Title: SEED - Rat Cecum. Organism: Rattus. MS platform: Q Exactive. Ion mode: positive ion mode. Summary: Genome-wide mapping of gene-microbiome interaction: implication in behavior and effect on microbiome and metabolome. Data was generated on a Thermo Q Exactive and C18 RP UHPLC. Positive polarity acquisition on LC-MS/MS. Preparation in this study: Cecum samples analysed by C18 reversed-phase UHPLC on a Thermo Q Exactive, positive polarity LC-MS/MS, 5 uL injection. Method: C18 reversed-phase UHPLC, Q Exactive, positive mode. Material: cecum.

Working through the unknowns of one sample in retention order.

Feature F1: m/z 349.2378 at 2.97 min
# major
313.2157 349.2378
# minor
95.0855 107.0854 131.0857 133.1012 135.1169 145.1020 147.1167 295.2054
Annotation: [M+H]+ of C21H32O4; best candidate, uncertain: Alfadolone, CC12CC(=O)C3C(CCC4CC(O)CCC43C)C1CCC2C(=O)CO. Likely class: Steroids and steroid derivatives. Confidence 0.62.
Peak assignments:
m/z 95.0855 C7H11+
m/z 107.0854 C8H11+
m/z 131.0857 C10H11+
m/z 133.1012 C10H13+
m/z 135.1169 C10H15+
m/z 145.1020 C11H13+
m/z 147.1167 C11H15+
m/z 295.2054 C21H27O+
m/z 313.2157 C21H29O2+
m/z 349.2378 precursor
Structure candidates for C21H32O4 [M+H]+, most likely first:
62% Alfadolone, CC12CC(=O)C3C(CCC4CC(O)CCC43C)C1CCC2C(=O)CO
5% CC(=O)C1(O)CCC2C3CCC4CC(O)CCC4(C)C3C(=O)CC21C
4% CC12CCC(O)CC1CCC1C2CCC2(C)C1CC1OC12C(=O)CO
29% other

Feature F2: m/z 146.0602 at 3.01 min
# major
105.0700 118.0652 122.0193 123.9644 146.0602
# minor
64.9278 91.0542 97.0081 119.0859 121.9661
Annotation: The ion is C9H8NO+. This scan alone may not settle the call.

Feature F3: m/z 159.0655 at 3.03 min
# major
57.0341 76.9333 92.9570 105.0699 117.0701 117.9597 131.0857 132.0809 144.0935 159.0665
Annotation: Ion formula probably C7H11O4+. This scan alone may not settle the call.

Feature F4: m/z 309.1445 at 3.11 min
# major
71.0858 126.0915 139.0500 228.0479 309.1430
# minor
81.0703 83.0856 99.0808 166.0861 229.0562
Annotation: Ion C15H21N2O5+, likely [M+H]+ of C15H20N2O5; structure open. This scan alone may not settle the call. Confidence 0.88.
Peak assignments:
m/z 71.0858 C5H11+
m/z 81.0703 C6H9+
m/z 83.0856 C6H11+
m/z 99.0808 C6H11O+
m/z 126.0915 C7H12NO+
m/z 139.0500 C6H7N2O2+
m/z 166.0861 C9H12NO2+
m/z 309.1430 precursor

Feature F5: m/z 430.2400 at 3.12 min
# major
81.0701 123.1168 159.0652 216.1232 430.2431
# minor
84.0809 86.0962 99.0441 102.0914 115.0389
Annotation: By mass alone: 159.0652 C7H11O4+, 123.1168 C9H15+, 115.0389 C5H7O3+, 102.0914 C5H12NO+, 99.0441 C5H7O2+, 86.0962 C5H12N+, 84.0809 C5H10N+, 81.0701 C6H9+.

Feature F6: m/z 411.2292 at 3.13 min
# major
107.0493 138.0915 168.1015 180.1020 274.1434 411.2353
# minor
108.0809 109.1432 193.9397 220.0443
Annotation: Ion C24H31N2O4+, likely [M+H]+ of C24H30N2O4; structure open. Confidence 0.88.
Peak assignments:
m/z 107.0493 C7H7O+
m/z 108.0809 C7H10N+
m/z 138.0915 C8H12NO+
m/z 168.1015 C9H14NO2+
m/z 180.1020 C10H14NO2+
m/z 274.1434 C16H20NO3+

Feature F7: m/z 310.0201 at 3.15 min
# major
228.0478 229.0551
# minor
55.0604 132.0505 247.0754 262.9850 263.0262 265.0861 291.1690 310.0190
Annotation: Ion formula probably C13H12NO4S2+. Confidence 0.69.
Peak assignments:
m/z 228.0478 C13H10NOS+
m/z 229.0551 C13H11NOS+•
m/z 310.0190 precursor

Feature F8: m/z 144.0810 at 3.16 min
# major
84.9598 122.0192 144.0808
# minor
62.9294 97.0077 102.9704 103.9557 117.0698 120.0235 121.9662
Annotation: Ion formula probably C10H10N+. This ion alone may not settle the call.

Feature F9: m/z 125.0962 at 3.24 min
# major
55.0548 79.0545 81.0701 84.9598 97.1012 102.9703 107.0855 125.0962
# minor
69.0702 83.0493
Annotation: Ion C8H13O+, likely [M+H]+ of C8H12O; structure open. Confidence 0.75.
Peak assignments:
m/z 55.0548 C4H7+
m/z 69.0702 C5H9+
m/z 79.0545 C6H7+
m/z 81.0701 C6H9+
m/z 83.0493 C5H7O+
m/z 97.1012 C7H13+
m/z 107.0855 C8H11+
m/z 125.0962 precursor
Structure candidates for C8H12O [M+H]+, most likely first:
6% 3,5-Dimethyl-2-cyclohexen-1-one, CC1=CC(=O)CC(C)C1
6% 3,4-dimethylcyclohex-2-en-1-one, CC1=CC(=O)CCC1C
5% 2,5-dimethylcyclohex-2-en-1-one, CC1=CCC(C)CC1=O
83% other

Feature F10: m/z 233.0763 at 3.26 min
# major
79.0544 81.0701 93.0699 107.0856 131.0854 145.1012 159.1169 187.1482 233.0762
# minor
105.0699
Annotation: By mass alone: 145.1012 C11H13+, 107.0856 C8H11+, 105.0699 C8H9+, 93.0699 C7H9+, 81.0701 C6H9+, 79.0544 C6H7+.

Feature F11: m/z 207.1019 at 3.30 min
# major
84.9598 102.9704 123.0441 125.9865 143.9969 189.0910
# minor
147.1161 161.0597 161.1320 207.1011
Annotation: Ion formula probably C12H15O3+. This ion alone may not settle the call. Some main peaks are unassigned, so the spectrum may be mixed.

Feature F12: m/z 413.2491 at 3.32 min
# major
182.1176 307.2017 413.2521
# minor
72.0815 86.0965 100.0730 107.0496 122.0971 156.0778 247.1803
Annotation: By mass alone: 107.0496 C7H7O+, 86.0965 C5H12N+.

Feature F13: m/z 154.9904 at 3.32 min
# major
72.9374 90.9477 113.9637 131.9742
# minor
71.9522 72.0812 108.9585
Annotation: Likely inorganic or metal-containing ion. Confidence 0.80.

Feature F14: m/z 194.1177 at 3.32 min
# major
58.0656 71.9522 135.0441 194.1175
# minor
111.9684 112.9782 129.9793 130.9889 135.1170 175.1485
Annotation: Ion C11H16NO2+, likely [M]+ of C11H16NO2; structure open. Confidence 0.81.
Peak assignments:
m/z 58.0656 C3H8N+
m/z 135.0441 C8H7O2+
m/z 194.1175 precursor
Structure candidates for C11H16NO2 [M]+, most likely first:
48% (4-carboxyphenyl)methyl-trimethylazanium, C[N+](C)(C)Cc1ccc(C(=O)O)cc1
3% (3-carboxyphenyl)methyl-trimethylazanium, C[N+](C)(C)Cc1cccc(C(=O)O)c1
49% other

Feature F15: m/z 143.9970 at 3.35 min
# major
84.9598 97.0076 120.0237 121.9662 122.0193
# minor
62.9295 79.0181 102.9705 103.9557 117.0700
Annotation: By mass alone: 79.0181 C5H3O+.

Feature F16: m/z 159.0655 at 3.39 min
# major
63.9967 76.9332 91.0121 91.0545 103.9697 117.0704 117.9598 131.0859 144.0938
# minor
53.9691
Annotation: Ion formula probably C7H11O4+. This scan alone may not settle the call.

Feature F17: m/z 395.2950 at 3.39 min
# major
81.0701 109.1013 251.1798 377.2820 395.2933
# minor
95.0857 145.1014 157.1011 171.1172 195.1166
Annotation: The ion is C27H39O2+. Likely class: Steroids and steroid derivatives. Confidence 1.00.
Peak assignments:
m/z 81.0701 C6H9+
m/z 95.0857 C7H11+
m/z 109.1013 C8H13+
m/z 145.1014 C11H13+
m/z 157.1011 C12H13+
m/z 171.1172 C13H15+
m/z 195.1166 C15H15+
m/z 251.1798 C19H23+
m/z 395.2933 precursor
Structure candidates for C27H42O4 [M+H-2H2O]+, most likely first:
17% Cryptogenin, CC(CO)CCC(=O)C(C)C1C(=O)CC2C3CC=C4CC(O)CCC4(C)C3CCC21C
3% CC(CO)CCC(=O)C(C)C1CCC2C3CC=C4CC(O)CCC4(C)C3CC(=O)C12C
80% other

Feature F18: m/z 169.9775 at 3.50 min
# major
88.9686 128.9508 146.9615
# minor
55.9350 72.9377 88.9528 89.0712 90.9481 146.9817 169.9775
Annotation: Likely inorganic or metal-containing ion. Confidence 0.80.

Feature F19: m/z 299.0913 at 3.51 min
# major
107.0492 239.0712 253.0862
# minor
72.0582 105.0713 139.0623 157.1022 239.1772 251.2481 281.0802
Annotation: Ion C17H15O5+, likely [M+H]+ of C17H14O5; structure open. Confidence 0.85.
Peak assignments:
m/z 107.0492 C7H7O+
m/z 239.0712 C15H11O3+
m/z 253.0862 C16H13O3+
m/z 281.0802 C17H13O4+
Structure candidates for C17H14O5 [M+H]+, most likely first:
49% O=C1C=C(c2ccc(O)cc2O)C(Cc2ccc(O)cc2)O1
4% O=C(O)C=C1c2ccc(O)cc2OC1Cc1ccc(O)cc1
3% O=C1OC(Cc2ccc(O)cc2)C(c2ccc(O)cc2)=C1O
44% other

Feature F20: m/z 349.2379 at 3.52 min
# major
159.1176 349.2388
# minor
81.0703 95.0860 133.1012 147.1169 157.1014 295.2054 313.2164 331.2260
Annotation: [M+H]+ of C21H32O4; best candidate, uncertain: Alfadolone, CC12CC(=O)C3C(CCC4CC(O)CCC43C)C1CCC2C(=O)CO. Likely class: Steroids and steroid derivatives. Confidence 0.63.
Peak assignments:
m/z 81.0703 C6H9+
m/z 95.0860 C7H11+
m/z 133.1012 C10H13+
m/z 147.1169 C11H15+
m/z 157.1014 C12H13+
m/z 159.1176 C12H15+
m/z 295.2054 C21H27O+
m/z 313.2164 C21H29O2+
m/z 331.2260 C21H31O3+
m/z 349.2388 precursor
Structure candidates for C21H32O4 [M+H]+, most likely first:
63% Alfadolone, CC12CC(=O)C3C(CCC4CC(O)CCC43C)C1CCC2C(=O)CO
5% CC(=O)C1(O)CCC2C3CCC4CC(O)CCC4(C)C3C(=O)CC21C
4% CC12CCC(O)CC1CCC1C2CCC2(C)C1CC1OC12C(=O)CO
28% other

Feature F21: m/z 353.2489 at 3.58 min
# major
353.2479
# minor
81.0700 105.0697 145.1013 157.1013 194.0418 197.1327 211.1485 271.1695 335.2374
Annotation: The ion is C24H33O2+. This scan alone may not settle the call. Confidence 0.91.
Peak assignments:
m/z 81.0700 C6H9+
m/z 105.0697 C8H9+
m/z 145.1013 C11H13+
m/z 157.1013 C12H13+
m/z 197.1327 C15H17+
m/z 211.1485 C16H19+
m/z 271.1695 C18H23O2+
m/z 335.2374 C24H31O+
m/z 353.2479 precursor
Structure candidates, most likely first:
30% 3-oxochola-4,6-dien-24-oate, CC(CCC(=O)O)C1CCC2C3C=CC4=CC(=O)CCC4(C)C3CCC12C as [M+H-H2O]+
4% CC1Cc2cc(C3CCCCO3)ccc2C2CCC3(C)C(=O)CCC3C12 as [M+H]+
3% CC(C=CC(=O)O)C1CCC2C3C=CC4=CC=CCC4(C)C3CCC12C as [M+H]+
63% other

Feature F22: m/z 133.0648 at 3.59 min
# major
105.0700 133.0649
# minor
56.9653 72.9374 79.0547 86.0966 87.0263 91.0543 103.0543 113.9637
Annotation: Losses from the precursor: CO to 105.0700, C2H2O to 91.0543. By mass alone: 105.0700 C8H9+, 91.0543 C7H7+, 86.0966 C5H12N+, 79.0547 C6H7+. Possible markers: 91.0543 (benzyl or tropylium).

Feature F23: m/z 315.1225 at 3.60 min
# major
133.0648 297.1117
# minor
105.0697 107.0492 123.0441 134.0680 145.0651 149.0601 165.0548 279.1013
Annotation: [M+H]+ of C18H18O5; a weak lead is 6-Hydroxyenterolactone, O=C1OCC(Cc2cccc(O)c2)C1Cc1cc(O)ccc1O or something close to it. Likely class: Furanoid lignans. Confidence 0.52.
Peak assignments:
m/z 107.0492 C7H7O+
m/z 123.0441 C7H7O2+
m/z 133.0648 C9H9O+
m/z 165.0548 C9H9O3+
m/z 279.1013 C18H15O3+
m/z 297.1117 C18H17O4+
Structure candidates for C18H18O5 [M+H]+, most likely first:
26% 5-Hydroxyenterolactone, O=C1OCC(Cc2cccc(O)c2)C1Cc1cc(O)cc(O)c1
10% 4'-Hydroxyenterolactone, O=C1OCC(Cc2ccc(O)c(O)c2)C1Cc1cccc(O)c1
8% 4-Hydroxyenterolactone, O=C1OCC(Cc2cccc(O)c2)C1Cc1ccc(O)c(O)c1
4% 6'-Hydroxyenterolactone, O=C1OCC(Cc2cc(O)ccc2O)C1Cc1cccc(O)c1
4% 6-Hydroxyenterolactone, O=C1OCC(Cc2cccc(O)c2)C1Cc1cc(O)ccc1O
48% other

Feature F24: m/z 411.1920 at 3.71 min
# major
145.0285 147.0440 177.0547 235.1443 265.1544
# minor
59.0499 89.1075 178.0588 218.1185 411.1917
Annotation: [M+H]+ of C23H26N2O5, probably COc1cc(C=CC(=O)NCCCCNC(=O)C=Cc2ccc(O)cc2)ccc1O. Likely class: Cinnamic acids and derivatives. Confidence 0.72.
Peak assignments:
m/z 145.0285 C9H5O2+
m/z 147.0440 C9H7O2+ coumaroyl acylium
m/z 177.0547 C10H9O3+ feruloyl acylium
m/z 218.1185 C13H16NO2+ from *CCCCNC(=O)C=Cc1ccc(O)cc1
m/z 235.1443 C13H19N2O2+ from *NCCCCNC(=O)C=Cc1ccc(O)cc1
m/z 265.1544 C14H21N2O3+
m/z 411.1917 precursor
Structure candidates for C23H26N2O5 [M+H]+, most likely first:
72% COc1cc(C=CC(=O)NCCCCNC(=O)C=Cc2ccc(O)cc2)ccc1O
4% Coumaroyl feruloylputrescine, COc1cc(C=CC(=O)N(CCCCN)C(=O)C=Cc2ccc(O)cc2)ccc1O
24% other

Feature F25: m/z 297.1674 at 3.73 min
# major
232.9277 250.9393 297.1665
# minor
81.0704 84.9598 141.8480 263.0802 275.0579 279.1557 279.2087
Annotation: Likely inorganic or metal-containing ion. Confidence 0.80.

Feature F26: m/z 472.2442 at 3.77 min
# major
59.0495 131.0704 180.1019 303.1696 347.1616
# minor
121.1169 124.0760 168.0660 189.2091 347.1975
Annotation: By mass alone: 131.0704 C6H11O3+, 124.0760 C7H10NO+, 59.0495 C3H7O+.

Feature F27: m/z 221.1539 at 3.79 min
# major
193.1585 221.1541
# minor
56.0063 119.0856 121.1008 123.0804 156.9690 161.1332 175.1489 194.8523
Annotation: Ion formula probably C14H21O2+. Confidence 0.58.
Peak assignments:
m/z 119.0856 C9H11+
m/z 121.1008 C9H13+
m/z 123.0804 C8H11O+
m/z 161.1332 C12H17+
m/z 175.1489 C13H19+
m/z 193.1585 C13H21O+
m/z 221.1541 precursor

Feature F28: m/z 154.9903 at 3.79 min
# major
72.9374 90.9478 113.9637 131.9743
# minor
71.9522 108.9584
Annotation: Likely inorganic or metal-containing ion. Confidence 0.80.

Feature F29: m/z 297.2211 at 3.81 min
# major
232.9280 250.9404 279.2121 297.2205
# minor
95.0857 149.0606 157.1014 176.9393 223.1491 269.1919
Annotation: The ion is C21H29O+. This scan alone may not settle the call.

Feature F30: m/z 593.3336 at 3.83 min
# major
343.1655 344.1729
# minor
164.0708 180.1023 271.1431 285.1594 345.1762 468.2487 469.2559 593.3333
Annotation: Ion C33H45N4O6+, likely [M+H]+ of C33H44N4O6; structure open. Likely class: Tetrapyrroles and derivatives. Confidence 0.74.
Peak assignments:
m/z 285.1594 C17H21N2O2+
m/z 343.1655 C19H23N2O4+
m/z 344.1729 C19H24N2O4+•
m/z 468.2487 C26H34N3O5+
m/z 593.3333 precursor
Structure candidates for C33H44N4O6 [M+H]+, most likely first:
16% CCC1=C(C)C(Cc2[nH]c(C=C3N=C(CC4NC(=O)C(C)C4CC)C(C)=C3CCC(=O)O)c(CCC(=O)O)c2C)NC1=O (in silico)
84% other

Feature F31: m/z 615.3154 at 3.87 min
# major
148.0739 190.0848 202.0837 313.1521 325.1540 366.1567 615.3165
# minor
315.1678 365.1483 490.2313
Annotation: [M+Na]+ of C33H44N4O6; best candidate, uncertain: Urobilinogen, CCC1=C(C)C(Cc2[nH]c(Cc3[nH]c(CC4NC(=O)C(C)=C4CC)c(C)c3CCC(=O)O)c(CCC(=O)O)c2C)NC1=O. Likely class: Tetrapyrroles and derivatives. Confidence 0.69.
Peak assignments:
m/z 148.0739 C7H11NNaO+
m/z 202.0837 C10H13NNaO2+
m/z 313.1521 C16H22N2NaO3+
m/z 315.1678 C16H24N2NaO3+
m/z 325.1540 C19H21N2O3+
m/z 366.1567 C22H21N3NaO+
m/z 490.2313 C26H33N3NaO5+
m/z 615.3165 precursor
Structure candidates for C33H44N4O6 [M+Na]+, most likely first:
69% Urobilinogen, CCC1=C(C)C(Cc2[nH]c(Cc3[nH]c(CC4NC(=O)C(C)=C4CC)c(C)c3CCC(=O)O)c(CCC(=O)O)c2C)NC1=O
8% CCC1=C(C)C(Cc2[nH]c(Cc3[nH]c(CC4NC(=O)C(CC)=C4C)c(C)c3CCC(=O)O)c(CCC(=O)O)c2C)NC1=O
23% other

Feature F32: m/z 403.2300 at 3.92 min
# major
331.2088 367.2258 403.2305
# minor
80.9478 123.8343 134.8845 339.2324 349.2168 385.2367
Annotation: Ion formula probably C18H36NaO8+. This scan alone may not settle the call. Confidence 0.79.
Peak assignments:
m/z 331.2088 C15H32NaO6+
m/z 403.2305 precursor

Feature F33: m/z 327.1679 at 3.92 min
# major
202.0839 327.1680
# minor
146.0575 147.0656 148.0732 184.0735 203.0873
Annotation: Ion formula probably C17H24N2NaO3+. Confidence 0.69.
Peak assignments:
m/z 184.0735 C10H11NNaO+
m/z 202.0839 C10H13NNaO2+
m/z 327.1680 precursor

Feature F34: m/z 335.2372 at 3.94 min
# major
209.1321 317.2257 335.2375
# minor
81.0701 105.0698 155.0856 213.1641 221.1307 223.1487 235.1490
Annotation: Ion formula probably C24H31O+. Confidence 0.72.
Peak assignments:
m/z 81.0701 C6H9+
m/z 105.0698 C8H9+
m/z 155.0856 C12H11+
m/z 209.1321 C16H17+
m/z 213.1641 C16H21+
m/z 223.1487 C17H19+
m/z 235.1490 C18H19+
m/z 317.2257 C24H29+
m/z 335.2375 precursor
